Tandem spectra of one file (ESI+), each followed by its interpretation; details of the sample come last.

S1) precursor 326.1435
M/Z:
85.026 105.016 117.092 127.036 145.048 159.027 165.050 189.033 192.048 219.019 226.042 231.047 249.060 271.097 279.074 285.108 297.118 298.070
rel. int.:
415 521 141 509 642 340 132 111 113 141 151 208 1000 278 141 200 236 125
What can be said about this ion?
Tentative composition C12H24NO9+. This scan alone may not settle the call. Much of the strong signal is not assigned to this ion. Elutes at 1.4 min.

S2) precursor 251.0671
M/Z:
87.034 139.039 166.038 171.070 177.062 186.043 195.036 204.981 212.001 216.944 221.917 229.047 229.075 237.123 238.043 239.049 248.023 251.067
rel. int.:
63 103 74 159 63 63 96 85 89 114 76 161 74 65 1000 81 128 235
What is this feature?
Tentative composition C14H12NaO3+. This ion alone may not settle the call. Much of the strong signal is not assigned to this ion. Elutes at 1.4 min.

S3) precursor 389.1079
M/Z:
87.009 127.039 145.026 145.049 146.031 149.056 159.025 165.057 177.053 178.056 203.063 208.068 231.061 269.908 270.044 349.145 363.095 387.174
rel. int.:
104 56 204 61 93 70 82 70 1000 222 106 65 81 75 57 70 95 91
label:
[C3H3O3+] [C6H7O3+] - [C6H9O4+] - - - - [C10H9O3+] - - - - - - - [C14H19O11+ loss of C2H2] -
Identity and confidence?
Tentative composition C16H21O11+. This ion alone may not settle the call. Estimated probability 0.61. Elutes at 1.4 min.

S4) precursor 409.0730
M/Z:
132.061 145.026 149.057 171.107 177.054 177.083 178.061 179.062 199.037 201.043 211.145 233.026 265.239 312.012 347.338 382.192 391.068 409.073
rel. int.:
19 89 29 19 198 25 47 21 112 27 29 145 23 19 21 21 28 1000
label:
- [C7H6NaO2+] [C7H10NaO2+] - [C10H9O3+ feruloyl acylium] - - - - - - [C6H10NaO8+ loss of C10H8O3] - - - - - [C16H18NaO11+ precursor]
Which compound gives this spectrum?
[M+Na]+ of C16H18O11, probably O-Feruloylgalactaric acid, COc1cc(C=CC(=O)OC(C(=O)O)C(O)C(O)C(O)C(=O)O)ccc1O. Class: Organooxygen compounds. This scan alone may not settle the call. Estimated probability 0.80. Elutes at 1.5 min.
Candidates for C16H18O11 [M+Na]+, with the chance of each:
- O-Feruloylgalactaric acid, COc1cc(C=CC(=O)OC(C(=O)O)C(O)C(O)C(O)C(=O)O)ccc1O, p=0.80
- something else, p=0.20

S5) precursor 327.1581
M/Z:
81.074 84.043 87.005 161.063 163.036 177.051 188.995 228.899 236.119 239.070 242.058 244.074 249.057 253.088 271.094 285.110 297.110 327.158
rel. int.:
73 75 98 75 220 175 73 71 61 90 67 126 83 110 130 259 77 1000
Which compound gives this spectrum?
Precursor loses C3H6 to 285.110, C4H8 to 271.094. Elutes at 1.5 min.

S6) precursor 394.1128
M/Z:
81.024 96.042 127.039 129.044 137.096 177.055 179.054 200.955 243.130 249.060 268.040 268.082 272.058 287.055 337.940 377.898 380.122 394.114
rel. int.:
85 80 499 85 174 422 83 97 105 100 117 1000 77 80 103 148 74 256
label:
- - [C6H7O3+] - [C9H13O+] [C10H9O3+] [C6H11O6+] - - [C9H13O8+ loss of C9H7NO] - [C12H14NO6+ loss of C6H6O3] - [C15H11O6+ loss of C3H9NO3] - - - [C18H20NO9+ precursor]
Best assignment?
Ion C18H20NO9+, likely [M+H]+ of C18H19NO9; structure open. This scan alone may not settle the call. Estimated probability 0.92. Elutes at 1.5 min.
Candidates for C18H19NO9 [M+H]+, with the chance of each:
- Cc1occc(=O)c1OC1OC(COC(=O)c2cccnc2)C(O)C(O)C1O (in silico), p=0.20
- something else, p=0.80

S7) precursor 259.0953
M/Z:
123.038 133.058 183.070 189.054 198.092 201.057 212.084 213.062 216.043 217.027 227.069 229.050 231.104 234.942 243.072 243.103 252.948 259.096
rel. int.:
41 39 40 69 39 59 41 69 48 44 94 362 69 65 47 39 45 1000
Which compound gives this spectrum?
Tentative composition C15H15O4+. Elutes at 1.5 min.

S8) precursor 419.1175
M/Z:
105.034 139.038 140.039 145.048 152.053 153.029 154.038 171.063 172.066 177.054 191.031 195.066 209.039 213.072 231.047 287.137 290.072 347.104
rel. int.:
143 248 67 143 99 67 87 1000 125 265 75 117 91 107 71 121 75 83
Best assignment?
Tentative composition C17H23O12+. This scan alone may not settle the call. Much of the strong signal is not assigned to this ion. Elutes at 1.5 min.

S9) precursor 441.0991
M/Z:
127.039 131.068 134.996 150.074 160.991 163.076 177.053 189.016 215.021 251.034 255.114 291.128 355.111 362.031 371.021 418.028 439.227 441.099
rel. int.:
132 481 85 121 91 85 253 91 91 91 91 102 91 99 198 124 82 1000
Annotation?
Tentative composition C17H22NaO12+. This scan alone may not settle the call. Elutes at 1.5 min.

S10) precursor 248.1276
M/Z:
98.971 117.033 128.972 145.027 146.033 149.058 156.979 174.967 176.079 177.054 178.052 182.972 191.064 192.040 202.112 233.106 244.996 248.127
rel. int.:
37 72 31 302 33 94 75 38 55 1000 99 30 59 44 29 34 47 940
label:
- [C8H5O+ loss of C6H13NO2] - [C9H5O2+ loss of C5H13NO] - [C9H9O2+ loss of C5H9NO] - - - [C10H9O3+ loss of C4H9N] - - - - - - - [C14H18NO3+ precursor]
Best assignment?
Tentative composition C14H18NO3+. This ion alone may not settle the call. Estimated probability 0.83. Elutes at 1.5 min.

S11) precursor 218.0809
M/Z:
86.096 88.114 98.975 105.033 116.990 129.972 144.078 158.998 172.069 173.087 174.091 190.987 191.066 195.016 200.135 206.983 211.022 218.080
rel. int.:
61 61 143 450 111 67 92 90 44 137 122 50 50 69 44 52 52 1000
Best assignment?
Tentative composition C12H12NO3+. Elutes at 1.5 min.

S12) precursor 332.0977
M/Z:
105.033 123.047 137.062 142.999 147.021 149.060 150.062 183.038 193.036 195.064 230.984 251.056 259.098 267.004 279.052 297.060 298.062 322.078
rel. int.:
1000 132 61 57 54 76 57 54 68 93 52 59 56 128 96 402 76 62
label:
[C7H5O+] - - [C5H3O5+ loss of C8H15NO4] - [C9H9O2+ loss of C4H9NO7] - - [C6H9O7+ loss of C7H9NO2] [C10H11O4+ loss of C3H7NO5] - [C12H11O6+ loss of CH7NO3] - - [C13H11O7+ loss of 2 H2O + NH3] [C13H13O8+ loss of H2O + NH3] - -
What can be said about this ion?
Ion C13H18NO9+, likely [M+NH4]+ of C13H14O9; structure open. This scan alone may not settle the call. Estimated probability 0.92. Elutes at 1.6 min.
Candidates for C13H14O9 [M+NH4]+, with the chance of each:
- 2-benzoyloxy-3,4,5-trihydroxyhexanedioic acid, O=C(OC(C(=O)O)C(O)C(O)C(O)C(=O)O)c1ccccc1, p=0.45
- O=C(OC(C(O)C(=O)O)C(O)C(O)C(=O)O)c1ccccc1 (in silico), p=0.04
- something else, p=0.51

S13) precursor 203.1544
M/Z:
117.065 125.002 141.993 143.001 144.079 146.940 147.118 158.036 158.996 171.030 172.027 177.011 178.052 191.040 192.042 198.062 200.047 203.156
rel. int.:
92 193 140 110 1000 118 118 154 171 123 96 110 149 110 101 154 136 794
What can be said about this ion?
Ion C13H19N2+, likely [M+H]+ of C13H18N2; structure open. Much of the strong signal is not assigned to this ion. Elutes at 1.6 min.

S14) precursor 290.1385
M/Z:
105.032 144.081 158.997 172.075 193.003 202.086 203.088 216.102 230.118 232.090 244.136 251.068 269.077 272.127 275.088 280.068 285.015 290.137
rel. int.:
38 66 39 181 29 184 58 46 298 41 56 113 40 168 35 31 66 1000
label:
- [C10H10N+ loss of C6H10O4] - [C11H10NO+ loss of C5H10O3] - [C12H12NO2+ loss of C4H8O2] - [C13H14NO2+ loss of C3H6O2] [C14H16NO2+ loss of C2H4O2] - - - - [C16H18NO3+ loss of H2O] - - - [C16H20NO4+ precursor]
What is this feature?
Ion C16H20NO4+, likely [M+H]+ of C16H19NO4; structure open. Estimated probability 0.80. Elutes at 1.6 min.

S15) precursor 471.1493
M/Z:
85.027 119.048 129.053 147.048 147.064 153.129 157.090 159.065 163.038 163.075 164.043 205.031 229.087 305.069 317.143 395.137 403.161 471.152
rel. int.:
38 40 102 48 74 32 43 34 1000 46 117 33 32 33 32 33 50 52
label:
- [C8H7O+] - - [C6H11O4+] - - - [C9H7O3+] [C10H11O2+] - - - - - - - [C21H27O12+ precursor]
Which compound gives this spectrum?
Ion C21H27O12+, likely [M+H]+ of C21H26O12; structure open. Estimated probability 0.81. Elutes at 1.6 min.

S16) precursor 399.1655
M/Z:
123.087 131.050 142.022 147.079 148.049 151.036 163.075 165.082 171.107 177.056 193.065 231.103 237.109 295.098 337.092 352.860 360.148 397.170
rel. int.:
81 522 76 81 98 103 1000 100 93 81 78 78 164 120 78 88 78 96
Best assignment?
Not annotated. Elutes at 1.6 min.

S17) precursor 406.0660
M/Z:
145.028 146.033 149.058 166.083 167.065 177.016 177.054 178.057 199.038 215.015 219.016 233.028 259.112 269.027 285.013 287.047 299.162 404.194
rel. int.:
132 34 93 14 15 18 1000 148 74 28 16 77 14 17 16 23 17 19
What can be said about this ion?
No confident match or formula. Elutes at 1.7 min.

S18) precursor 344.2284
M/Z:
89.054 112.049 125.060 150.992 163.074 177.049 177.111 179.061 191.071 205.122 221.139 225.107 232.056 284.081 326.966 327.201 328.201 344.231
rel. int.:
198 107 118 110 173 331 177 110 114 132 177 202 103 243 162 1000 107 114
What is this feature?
Precursor loses NH3 to 327.201. Fragments with one fitting formula: 112.049 C4H6N3O+. Elutes at 1.7 min.

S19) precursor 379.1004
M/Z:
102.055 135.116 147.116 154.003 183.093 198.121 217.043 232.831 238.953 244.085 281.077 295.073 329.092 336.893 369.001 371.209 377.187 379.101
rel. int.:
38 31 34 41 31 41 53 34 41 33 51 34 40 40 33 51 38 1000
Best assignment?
Ion formula C16H20NaO9+; adduct and structure open. This ion alone may not settle the call. Elutes at 1.7 min.

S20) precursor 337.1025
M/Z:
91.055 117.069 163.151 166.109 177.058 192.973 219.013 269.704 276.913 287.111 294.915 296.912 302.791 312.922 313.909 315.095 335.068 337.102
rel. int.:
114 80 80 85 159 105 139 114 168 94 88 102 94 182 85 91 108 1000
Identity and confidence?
Tentative composition C18H18NaO5+. This scan alone may not settle the call. Elutes at 1.7 min.

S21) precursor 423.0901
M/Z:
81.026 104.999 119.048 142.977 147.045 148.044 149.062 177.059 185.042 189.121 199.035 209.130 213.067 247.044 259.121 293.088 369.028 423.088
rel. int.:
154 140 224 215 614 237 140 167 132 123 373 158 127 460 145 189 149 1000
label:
- - [C8H7O+] - [C9H7O2+] - - - [C6H10NaO5+] - [C10H8NaO3+] - - - - [C11H17O9+ loss of C6H3NaO2] - [C17H20NaO11+ precursor]
Annotation?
Ion C17H20NaO11+, likely [M+Na]+ of C17H20O11; structure open. This scan alone may not settle the call. Estimated probability 0.78. Elutes at 1.8 min.
Candidates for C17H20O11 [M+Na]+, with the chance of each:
- COc1cc(C=CC(=O)OC(C(=O)O)C(O)C(OC)C(O)C(=O)O)ccc1O, p=0.19
- something else, p=0.81

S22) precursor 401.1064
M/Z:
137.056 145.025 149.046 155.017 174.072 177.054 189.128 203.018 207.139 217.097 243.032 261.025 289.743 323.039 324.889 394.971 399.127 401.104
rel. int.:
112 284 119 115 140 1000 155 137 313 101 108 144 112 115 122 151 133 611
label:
- - - [C3H7O7+] - [C10H9O3+] [C13H17O+] [C7H7O7+ loss of C10H14O4] [C13H19O2+ loss of C4H2O9] - [C6H11O10+ loss of C11H10O] [C9H9O9+ loss of C8H12O2] - [C14H11O9+ loss of C3H10O2] - - - [C17H21O11+ precursor]
Best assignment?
Tentative composition C17H21O11+. This scan alone may not settle the call. Estimated probability 0.73. Elutes at 1.8 min.

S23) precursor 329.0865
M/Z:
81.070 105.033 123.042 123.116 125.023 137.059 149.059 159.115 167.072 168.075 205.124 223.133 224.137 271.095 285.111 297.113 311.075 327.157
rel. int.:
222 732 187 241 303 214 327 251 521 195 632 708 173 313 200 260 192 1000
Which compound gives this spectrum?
Tentative composition C14H17O9+. This scan alone may not settle the call. Much of the strong signal is not assigned to this ion. Elutes at 1.8 min.

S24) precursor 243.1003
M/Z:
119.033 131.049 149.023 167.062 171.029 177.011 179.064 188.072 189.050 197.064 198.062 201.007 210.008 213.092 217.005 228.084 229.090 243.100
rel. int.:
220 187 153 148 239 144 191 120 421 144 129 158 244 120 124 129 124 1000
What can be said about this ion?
Ion formula C15H15O3+; adduct and structure open. This scan alone may not settle the call. Much of the strong signal is not assigned to this ion. Elutes at 1.8 min.

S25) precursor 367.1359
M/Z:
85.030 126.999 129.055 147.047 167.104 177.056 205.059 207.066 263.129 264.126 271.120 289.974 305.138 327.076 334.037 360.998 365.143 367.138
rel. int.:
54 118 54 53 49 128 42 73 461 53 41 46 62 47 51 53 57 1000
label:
- [C3H4NaO4+] [C6H9O3+] - [C8H16NaO2+] [C10H9O3+ loss of C6H15NaO5] - [C11H11O4+ loss of C5H13NaO4] [C15H19O4+ loss of CH5NaO4] - [C13H19O6+ loss of C3H5NaO2] - [C15H22NaO5+ loss of CH2O3] - - - - [C16H24NaO8+ precursor]
What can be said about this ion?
Tentative composition C16H24NaO8+. Estimated probability 0.58. Elutes at 1.9 min.

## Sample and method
Organism or sample type: Citrus sinensis
Acquired on: maXis 4G
Preparation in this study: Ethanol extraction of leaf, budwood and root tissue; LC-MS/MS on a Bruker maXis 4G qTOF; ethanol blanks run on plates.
This injection: material: Budwood; disease rating: 2.5; extract: ethanol; setting: orchard grove; genotype: rootstock 897 (Cleo x Flying Dragon Trifoliate); health: Survivor; strain: Ruby Red scion
Study: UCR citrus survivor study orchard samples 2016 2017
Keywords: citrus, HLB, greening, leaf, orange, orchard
